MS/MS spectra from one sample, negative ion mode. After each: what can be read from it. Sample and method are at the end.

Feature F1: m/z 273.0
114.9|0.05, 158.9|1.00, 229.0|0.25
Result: Likely inorganic or metal-containing ion.

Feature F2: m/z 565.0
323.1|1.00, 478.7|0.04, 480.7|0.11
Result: [M-H]- of C15H24N2O17P2; a weak lead is Uridine diphosphate glucose, O=c1nc(O)ccn1C1OC(COP(=O)(O)OP(=O)(O)OC2OC(CO)C(O)C(O)C2O)C(O)C1O or something close to it.
Chance of each structure for C15H24N2O17P2 [M-H]-: 0.56 Uridine diphosphate glucose, O=c1nc(O)ccn1C1OC(COP(=O)(O)OP(=O)(O)OC2OC(CO)C(O)C(O)C2O)C(O)C1O; 0.44 something else

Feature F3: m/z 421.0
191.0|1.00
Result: Likely inorganic or metal-containing ion.

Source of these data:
MS platform: LTQ-FT
